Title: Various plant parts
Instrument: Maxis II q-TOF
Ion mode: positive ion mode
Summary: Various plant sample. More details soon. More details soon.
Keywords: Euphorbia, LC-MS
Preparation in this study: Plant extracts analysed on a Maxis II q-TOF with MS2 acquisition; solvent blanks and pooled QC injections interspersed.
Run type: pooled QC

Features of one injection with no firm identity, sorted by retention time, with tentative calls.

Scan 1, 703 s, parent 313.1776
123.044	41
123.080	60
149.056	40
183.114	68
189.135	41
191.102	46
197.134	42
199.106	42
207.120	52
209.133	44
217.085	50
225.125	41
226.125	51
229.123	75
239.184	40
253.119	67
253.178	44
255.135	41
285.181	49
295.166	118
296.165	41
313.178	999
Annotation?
Ion formula C20H25O3+; adduct and structure open. A better scan would help confirm this.

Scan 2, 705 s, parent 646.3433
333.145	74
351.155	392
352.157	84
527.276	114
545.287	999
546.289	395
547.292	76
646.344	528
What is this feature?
Candidate ion formulas, none certain: C31H52NO13+ (score 0.13, explains 100%). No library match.

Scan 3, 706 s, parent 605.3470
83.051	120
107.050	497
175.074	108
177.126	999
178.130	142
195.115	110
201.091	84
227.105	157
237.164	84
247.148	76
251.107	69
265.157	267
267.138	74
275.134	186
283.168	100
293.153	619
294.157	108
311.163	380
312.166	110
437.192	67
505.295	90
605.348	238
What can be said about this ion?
Best ion formula, uncertain: C37H49O7+. Confidence 0.64.
Assigned peaks: 83.051 C5H7O+ | 107.050 C7H7O+ | 175.074 C11H11O2+ | 177.126 C12H17O+ | 195.115 C15H15+ | 201.091 C13H13O2+ | 227.105 C15H15O2+ | 237.164 C18H21+ | 247.148 C19H19+ | 251.107 C17H15O2+ | 265.157 C19H21O+ | 267.138 C18H19O2+ | 283.168 C19H23O2+ | 293.153 C20H21O2+ | 311.163 C20H23O3+ | 437.192 C26H29O6+ | 505.295 C32H41O5+ | 605.348 precursor

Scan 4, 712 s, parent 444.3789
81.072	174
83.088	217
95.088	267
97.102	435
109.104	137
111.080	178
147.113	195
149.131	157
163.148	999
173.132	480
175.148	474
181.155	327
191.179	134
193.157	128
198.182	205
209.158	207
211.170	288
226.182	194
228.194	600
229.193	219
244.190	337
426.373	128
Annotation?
Best ion formula, uncertain: C29H50NO2+. A better scan would help confirm this. Confidence 0.78.
Assigned peaks: 97.102 C7H13+ | 111.080 C7H11O+ | 149.131 C11H17+ | 163.148 C12H19+ | 173.132 C13H17+ | 175.148 C13H19+ | 191.179 C14H23+ | 193.157 C13H21O+ | 211.170 C13H23O2+ | 226.182 C13H24NO2+ | 228.194 C13H26NO2+ | 229.193 C17H25+ | 426.373 C29H48NO+ (loss of H2O)

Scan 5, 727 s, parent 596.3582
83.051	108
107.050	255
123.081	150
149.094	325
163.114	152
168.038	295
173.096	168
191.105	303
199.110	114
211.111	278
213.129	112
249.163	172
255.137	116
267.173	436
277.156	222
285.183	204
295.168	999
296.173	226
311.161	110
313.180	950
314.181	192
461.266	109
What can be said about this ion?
Best ion formula, uncertain: C35H50NO7+. Confidence 0.75.
Assigned peaks: 107.050 C7H7O+ | 123.081 C8H11O+ | 149.094 C10H13O+ | 173.096 C12H13O+ | 191.105 C12H15O2+ | 199.110 C14H15O+ | 211.111 C15H15O+ | 213.129 C15H17O+ | 249.163 C19H21+ | 255.137 C17H19O2+ | 267.173 C19H23O+ | 277.156 C20H21O+ | 285.183 C19H25O2+ | 295.168 C20H23O2+ | 311.161 C20H23O3+ | 313.180 C20H25O3+ | 461.266 C30H37O4+

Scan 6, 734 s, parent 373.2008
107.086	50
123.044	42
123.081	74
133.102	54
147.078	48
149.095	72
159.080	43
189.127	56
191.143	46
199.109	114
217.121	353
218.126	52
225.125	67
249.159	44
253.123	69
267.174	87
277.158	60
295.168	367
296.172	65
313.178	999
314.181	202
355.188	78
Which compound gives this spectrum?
Ion C22H29O5+, likely [M+H]+ of C22H28O5; structure open. Confidence 0.83.
Assigned peaks: 107.086 C8H11+ | 123.044 C7H7O2+ | 123.081 C8H11O+ | 133.102 C10H13+ | 149.095 C10H13O+ | 159.080 C11H11O+ | 189.127 C13H17O+ | 191.143 C13H19O+ | 199.109 C14H15O+ | 217.121 C14H17O2+ | 225.125 C16H17O+ | 253.123 C17H17O2+ | 267.174 C19H23O+ | 277.158 C20H21O+ (loss of C2H8O4) | 295.168 C20H23O2+ (loss of C2H6O3) | 313.178 C20H25O3+ (loss of C2H4O2) | 355.188 C22H27O4+ (loss of H2O)

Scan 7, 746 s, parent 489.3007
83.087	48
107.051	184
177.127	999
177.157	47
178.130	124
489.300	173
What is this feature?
Best ion formula, uncertain: C32H41O4+. This ion alone may not settle the call. Confidence 0.87.
Assigned peaks: 107.051 C7H7O+ | 177.127 C12H17O+ | 489.300 precursor

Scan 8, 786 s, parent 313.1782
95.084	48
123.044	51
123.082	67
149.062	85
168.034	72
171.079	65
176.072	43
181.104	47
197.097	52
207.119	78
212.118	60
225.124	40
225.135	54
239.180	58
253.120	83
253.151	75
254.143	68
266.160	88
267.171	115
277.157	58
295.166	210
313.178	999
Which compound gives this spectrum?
Best ion formula, uncertain: C20H25O3+. Confidence 0.88.
Assigned peaks: 95.084 C7H11+ | 123.044 C7H7O2+ | 123.082 C8H11O+ | 171.079 C12H11O+ | 197.097 C14H13O+ | 207.119 C16H15+ | 239.180 C18H23+ (loss of C2H2O3) | 253.120 C17H17O2+ (loss of C3H8O) | 267.171 C19H23O+ (loss of CH2O2) | 277.157 C20H21O+ (loss of 2 H2O) | 295.166 C20H23O2+ (loss of H2O) | 313.178 precursor

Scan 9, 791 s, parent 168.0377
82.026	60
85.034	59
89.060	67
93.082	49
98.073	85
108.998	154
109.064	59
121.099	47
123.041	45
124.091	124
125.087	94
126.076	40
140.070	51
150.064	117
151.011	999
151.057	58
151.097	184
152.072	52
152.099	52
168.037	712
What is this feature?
Neutral losses: NH3 to 151.011. No confident formula. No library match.

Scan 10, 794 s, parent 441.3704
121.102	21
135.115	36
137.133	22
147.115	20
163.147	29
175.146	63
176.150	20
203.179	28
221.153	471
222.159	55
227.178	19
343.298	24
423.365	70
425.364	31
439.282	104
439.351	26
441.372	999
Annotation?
Ion C30H49O2+, likely [M+H]+ of C30H48O2; structure open. A better scan would help confirm this. Confidence 0.77.
Assigned peaks: 121.102 C9H13+ | 135.115 C10H15+ | 137.133 C10H17+ | 147.115 C11H15+ | 163.147 C12H19+ | 175.146 C13H19+ | 203.179 C15H23+ | 221.153 C14H21O2+ | 227.178 C17H23+ | 343.298 C24H39O+ (loss of C6H10O) | 423.365 C30H47O+ (loss of H2O) | 441.372 precursor

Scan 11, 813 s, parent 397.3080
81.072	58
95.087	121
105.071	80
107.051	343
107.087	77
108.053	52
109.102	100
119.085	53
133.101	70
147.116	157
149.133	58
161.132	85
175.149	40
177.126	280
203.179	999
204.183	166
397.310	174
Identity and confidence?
Candidate ion formulas, none certain: C27H41O2+ (score 0.59, explains 82%); C22H41N2O4+ (score 0.12, explains 92%); C25H42NaO2+ (score 0.10, explains 92%). Assuming C27H41O2+: fragments: 203.179 C15H23+, 177.126 C12H17O+, 175.149 C13H19+, 161.132 C12H17+, 149.133 C11H17+, 147.116 C11H15+, 133.101 C10H13+, 119.085 C9H11+, 109.102 C8H13+, 107.087 C8H11+, 107.051 C7H7O+, 105.071 C8H9+, 95.087 C7H11+. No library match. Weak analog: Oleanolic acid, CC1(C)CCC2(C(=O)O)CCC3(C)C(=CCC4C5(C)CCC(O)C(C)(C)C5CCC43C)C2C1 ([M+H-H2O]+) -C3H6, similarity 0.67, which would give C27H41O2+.

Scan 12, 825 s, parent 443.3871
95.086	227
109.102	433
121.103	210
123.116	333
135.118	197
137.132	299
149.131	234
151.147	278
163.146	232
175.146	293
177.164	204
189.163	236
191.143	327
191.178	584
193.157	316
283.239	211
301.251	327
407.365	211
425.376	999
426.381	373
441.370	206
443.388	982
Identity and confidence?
Ion formula C30H51O2+; adduct and structure open. A better scan would help confirm this. Confidence 0.98.
Assigned peaks: 95.086 C7H11+ | 109.102 C8H13+ | 121.103 C9H13+ | 123.116 C9H15+ | 135.118 C10H15+ | 137.132 C10H17+ | 149.131 C11H17+ | 151.147 C11H19+ | 175.146 C13H19+ | 177.164 C13H21+ | 189.163 C14H21+ | 191.143 C13H19O+ | 191.178 C14H23+ | 193.157 C13H21O+ | 283.239 C21H31+ | 301.251 C21H33O+ | 407.365 C30H47+ (loss of 2 H2O) | 425.376 C30H49O+ (loss of H2O) | 443.388 precursor

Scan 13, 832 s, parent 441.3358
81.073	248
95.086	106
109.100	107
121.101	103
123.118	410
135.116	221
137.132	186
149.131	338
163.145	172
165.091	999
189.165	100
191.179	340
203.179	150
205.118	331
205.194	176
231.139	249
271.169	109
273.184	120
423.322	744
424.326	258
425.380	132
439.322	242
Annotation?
Ion C29H45O3+, likely [M+H]+ of C29H44O3; structure open. Confidence 0.76.
Assigned peaks: 95.086 C7H11+ | 109.100 C8H13+ | 121.101 C9H13+ | 123.118 C9H15+ | 135.116 C10H15+ | 137.132 C10H17+ | 149.131 C11H17+ | 165.091 C10H13O2+ | 189.165 C14H21+ | 191.179 C14H23+ | 203.179 C15H23+ | 205.194 C15H25+ | 231.139 C15H19O2+ | 271.169 C18H23O2+ | 273.184 C18H25O2+ | 423.322 C29H43O2+ (loss of H2O)
Candidates for C29H44O3 [M+H]+, with the chance of each: Vatiquinone, CC(C)=CCCC(C)=CCCC(C)=CCCC(C)(O)CCC1=C(C)C(=O)C(C)=C(C)C1=O, p=0.18 | 13'-hydroxy-alpha-tocotrienol, CC(=CCCC(C)=CCCC(C)=CCCC1(C)CCc2c(C)c(O)c(C)c(C)c2O1)CO, p=0.06 | something else, p=0.76

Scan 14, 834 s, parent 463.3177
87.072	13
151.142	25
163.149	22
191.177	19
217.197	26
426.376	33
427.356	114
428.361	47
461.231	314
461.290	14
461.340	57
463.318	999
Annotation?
Ion formula C29H44NaO3+; adduct and structure open. This ion alone may not settle the call.

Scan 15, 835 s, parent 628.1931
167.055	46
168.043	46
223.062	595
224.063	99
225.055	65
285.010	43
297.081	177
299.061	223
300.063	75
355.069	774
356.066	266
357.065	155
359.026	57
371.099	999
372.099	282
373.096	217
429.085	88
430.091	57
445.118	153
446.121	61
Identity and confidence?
Reads as siloxane background ion. Confidence 0.95.

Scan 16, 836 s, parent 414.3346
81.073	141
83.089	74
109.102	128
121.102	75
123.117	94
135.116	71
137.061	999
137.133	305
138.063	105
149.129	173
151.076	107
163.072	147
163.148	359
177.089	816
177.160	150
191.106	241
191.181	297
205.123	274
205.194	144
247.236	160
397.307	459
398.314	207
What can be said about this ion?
Tentatively delta-Tocotrienol, CC(C)=CCCC(C)=CCCC(C)=CCCC1(C)CCc2cc(O)cc(C)c2O1 or a related isomer (C27H40O2, [M+NH4]+). Confidence 0.69.
Assigned peaks: 109.102 C8H13+ | 121.102 C9H13+ | 123.117 C9H15+ | 135.116 C10H15+ | 137.061 C8H9O2+ | 137.133 C10H17+ | 151.076 C9H11O2+ | 163.148 C12H19+ | 177.089 C11H13O2+ | 191.106 C12H15O2+ | 191.181 C14H23+ | 205.123 C13H17O2+ | 205.194 C15H25+ | 397.307 C27H41O2+ (loss of NH3)
Candidates for C27H40O2 [M+NH4]+, with the chance of each: delta-Tocotrienol, CC(C)=CCCC(C)=CCCC(C)=CCCC1(C)CCc2cc(O)cc(C)c2O1, p=0.13 | CC(C)=CCCC(C)=CCCC(C)=CCCC1(C)CCc2cc(O)c(C)cc2O1, p=0.05 | CC(C)=CCCC(C)=CCCC(C)=CCCC1(C)CCc2c(ccc(O)c2C)O1, p=0.04 | CC(C)=CCCC(C)=CCCC(C)=CCCC1(C)CCc2c(C)ccc(O)c2O1, p=0.03 | something else, p=0.75

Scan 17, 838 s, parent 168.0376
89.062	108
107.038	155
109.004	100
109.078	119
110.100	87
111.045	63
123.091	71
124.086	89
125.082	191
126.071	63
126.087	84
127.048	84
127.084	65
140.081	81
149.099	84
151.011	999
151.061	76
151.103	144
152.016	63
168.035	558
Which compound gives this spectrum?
Neutral losses: NH3 to 151.011. No confident formula. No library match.

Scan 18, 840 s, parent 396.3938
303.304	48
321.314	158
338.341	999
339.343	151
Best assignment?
Best ion formula, uncertain: C24H50N3O+. This ion alone may not settle the call. Confidence 0.77.
Assigned peaks: 303.304 C22H39+ (loss of C2H11N3O) | 321.314 C22H41O+ (loss of C2H9N3) | 338.341 C22H44NO+ (loss of C2H6N2)

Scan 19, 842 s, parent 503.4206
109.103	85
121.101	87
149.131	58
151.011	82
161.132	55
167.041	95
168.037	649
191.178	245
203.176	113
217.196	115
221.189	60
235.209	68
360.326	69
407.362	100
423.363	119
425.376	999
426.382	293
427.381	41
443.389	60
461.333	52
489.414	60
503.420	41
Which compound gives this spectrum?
Neutral losses: C6H6 to 425.376. Small ions: 121.101 C9H13+, 109.103 C8H13+. No confident formula. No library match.

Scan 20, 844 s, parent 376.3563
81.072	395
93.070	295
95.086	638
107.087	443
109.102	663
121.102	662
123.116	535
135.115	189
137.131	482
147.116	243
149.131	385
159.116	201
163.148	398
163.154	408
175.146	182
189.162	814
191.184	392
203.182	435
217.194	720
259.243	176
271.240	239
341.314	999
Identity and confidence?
Ion C25H46NO+, likely [M+NH4]+ of C25H42O; structure open. Confidence 0.85.
Assigned peaks: 93.070 C7H9+ | 95.086 C7H11+ | 107.087 C8H11+ | 109.102 C8H13+ | 121.102 C9H13+ | 123.116 C9H15+ | 135.115 C10H15+ | 137.131 C10H17+ | 147.116 C11H15+ | 149.131 C11H17+ | 159.116 C12H15+ | 163.148 C12H19+ | 175.146 C13H19+ | 189.162 C14H21+ | 217.194 C16H25+ | 259.243 C19H31+

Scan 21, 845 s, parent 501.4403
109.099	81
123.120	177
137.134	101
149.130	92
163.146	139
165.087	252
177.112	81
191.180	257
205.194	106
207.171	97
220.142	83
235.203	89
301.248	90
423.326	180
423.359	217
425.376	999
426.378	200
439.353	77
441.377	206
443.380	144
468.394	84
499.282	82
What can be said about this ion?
Best ion formula, uncertain: C32H57N2O2+. This ion alone may not settle the call. Confidence 0.53.
Assigned peaks: 109.099 C8H13+ | 137.134 C10H17+ | 149.130 C6H17N2O2+ | 163.146 C12H19+ | 191.180 C14H23+ | 205.194 C15H25+ | 235.203 C16H27O+ | 301.248 C21H33O+ | 423.359 C30H47O+ (loss of C2H10N2O) | 425.376 C30H49O+ (loss of C2H8N2O)

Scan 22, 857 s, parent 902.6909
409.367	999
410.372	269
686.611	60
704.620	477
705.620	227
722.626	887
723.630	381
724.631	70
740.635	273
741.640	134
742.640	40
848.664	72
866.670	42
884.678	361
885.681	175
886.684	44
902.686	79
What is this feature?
A weak lead: HexCer 44:2;O6, C50H95NO12, [M+H]+. Confidence 0.58.
Assigned peaks: 409.367 C26H49O3+ | 704.620 C44H82NO5+ | 722.626 C44H84NO6+ | 740.635 C44H86NO7+ | 848.664 C50H90NO9+ (loss of 3 H2O) | 866.670 C50H92NO10+ (loss of 2 H2O) | 884.678 C50H94NO11+ (loss of H2O) | 902.686 precursor
